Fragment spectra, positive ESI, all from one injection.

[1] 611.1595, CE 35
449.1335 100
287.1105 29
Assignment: Best ion formula, uncertain: C27H31O16+. A better scan would help confirm this. Much of the strong signal is not assigned to this ion. Eluted at 35.9 min.

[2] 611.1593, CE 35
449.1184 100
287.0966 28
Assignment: Composition C27H31O16+; not identified further. A better scan would help confirm this. Much of the strong signal is not assigned to this ion. Eluted at 36.0 min.

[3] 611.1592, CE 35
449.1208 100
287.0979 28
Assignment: Best ion formula, uncertain: C27H31O16+. A better scan would help confirm this. Eluted at 36.0 min.

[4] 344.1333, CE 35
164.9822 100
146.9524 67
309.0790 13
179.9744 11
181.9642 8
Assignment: Composition C15H22NO8+; not identified further. A better scan would help confirm this. Much of the strong signal is not assigned to this ion. Eluted at 36.0 min.

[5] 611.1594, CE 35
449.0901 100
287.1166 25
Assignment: Best ion formula, uncertain: C27H31O16+. A better scan would help confirm this. Eluted at 36.0 min.

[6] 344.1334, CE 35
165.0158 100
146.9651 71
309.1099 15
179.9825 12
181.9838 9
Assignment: Composition C15H22NO8+; not identified further. A better scan would help confirm this. Much of the strong signal is not assigned to this ion. Eluted at 36.0 min.

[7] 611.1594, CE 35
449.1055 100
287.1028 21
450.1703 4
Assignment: Composition C27H31O16+; not identified further. A better scan would help confirm this. Eluted at 36.0 min.

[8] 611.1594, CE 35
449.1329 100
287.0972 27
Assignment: Composition C27H31O16+; not identified further. A better scan would help confirm this. Eluted at 36.1 min.

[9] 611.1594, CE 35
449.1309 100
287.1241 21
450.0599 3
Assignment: Composition C27H31O16+; not identified further. A better scan would help confirm this. Eluted at 36.1 min.
Annotated peaks: 449.1309 C18H25O13+

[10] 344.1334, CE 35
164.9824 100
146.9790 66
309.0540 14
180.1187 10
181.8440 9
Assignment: Composition C15H22NO8+; not identified further. A better scan would help confirm this. Much of the strong signal is not assigned to this ion. Eluted at 36.1 min.

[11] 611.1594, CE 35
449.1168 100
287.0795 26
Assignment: Best ion formula, uncertain: C27H31O16+. A better scan would help confirm this. Eluted at 36.1 min.

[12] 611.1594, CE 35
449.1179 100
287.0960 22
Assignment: Best ion formula, uncertain: C27H31O16+. A better scan would help confirm this. Eluted at 36.1 min.

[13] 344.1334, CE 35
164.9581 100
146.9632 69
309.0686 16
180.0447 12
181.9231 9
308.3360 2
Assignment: Composition C15H22NO8+; not identified further. A better scan would help confirm this. Much of the strong signal is not assigned to this ion. Eluted at 36.1 min.

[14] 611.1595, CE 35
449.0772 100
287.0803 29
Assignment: Best ion formula, uncertain: C27H31O16+. A better scan would help confirm this. Much of the strong signal is not assigned to this ion. Eluted at 36.1 min.

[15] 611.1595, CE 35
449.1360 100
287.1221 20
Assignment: Composition C27H31O16+; not identified further. A better scan would help confirm this. Much of the strong signal is not assigned to this ion. Eluted at 36.1 min.

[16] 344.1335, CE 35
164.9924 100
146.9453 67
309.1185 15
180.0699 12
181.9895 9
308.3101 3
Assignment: Composition C15H22NO8+; not identified further. A better scan would help confirm this. Much of the strong signal is not assigned to this ion. Eluted at 36.1 min.

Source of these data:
Listed for the study as a whole: Petroselinum crispum, blank sample
Mass spectrometer: LTQ-FT (Thermo Fisher Scientific)
Sample metadata: cultivar: Paramount; organism: Petroselinum crispum; treatment: cultivation shelf grown, 15N labeled; tissue: shoot
Dataset: LC-MS analysis of parsley
